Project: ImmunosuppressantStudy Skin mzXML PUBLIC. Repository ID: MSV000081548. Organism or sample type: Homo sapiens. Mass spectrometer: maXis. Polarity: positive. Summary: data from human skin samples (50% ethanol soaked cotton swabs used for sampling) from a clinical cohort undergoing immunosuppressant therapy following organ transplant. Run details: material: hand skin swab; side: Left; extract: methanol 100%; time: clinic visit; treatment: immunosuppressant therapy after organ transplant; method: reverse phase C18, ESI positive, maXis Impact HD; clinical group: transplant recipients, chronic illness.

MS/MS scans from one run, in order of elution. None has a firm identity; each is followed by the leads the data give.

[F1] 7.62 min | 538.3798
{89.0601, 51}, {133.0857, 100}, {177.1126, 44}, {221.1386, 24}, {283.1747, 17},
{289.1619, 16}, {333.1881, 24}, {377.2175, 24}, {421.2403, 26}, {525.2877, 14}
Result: Low-mass fragments fit 89.0601 C4H9O2+.

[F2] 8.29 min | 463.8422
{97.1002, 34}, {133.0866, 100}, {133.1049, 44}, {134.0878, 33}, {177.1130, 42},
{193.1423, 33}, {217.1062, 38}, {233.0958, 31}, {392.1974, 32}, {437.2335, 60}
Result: Low-mass fragments fit 133.0866 C6H13O3+, 97.1002 C7H13+.

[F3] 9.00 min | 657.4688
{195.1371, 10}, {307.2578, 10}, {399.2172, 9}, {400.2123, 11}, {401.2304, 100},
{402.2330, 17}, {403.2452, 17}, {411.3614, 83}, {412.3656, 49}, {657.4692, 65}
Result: Likely formula C38H66O7 ([M+Na]+, ion C38H66NaO7+). A better scan would help confirm this.
Fragment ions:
195.1371: C12H19O2+
401.2304: C22H34NaO5+
403.2452: C22H36NaO5+
657.4692: precursor

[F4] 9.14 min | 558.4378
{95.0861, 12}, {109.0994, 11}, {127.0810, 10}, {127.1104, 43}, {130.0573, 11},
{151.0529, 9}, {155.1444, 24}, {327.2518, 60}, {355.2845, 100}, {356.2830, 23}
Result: Low-mass fragments fit 95.0861 C7H11+.

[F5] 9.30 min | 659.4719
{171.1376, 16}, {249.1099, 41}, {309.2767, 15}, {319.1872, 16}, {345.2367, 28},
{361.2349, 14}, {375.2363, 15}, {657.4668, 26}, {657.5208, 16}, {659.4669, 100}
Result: Not annotated.
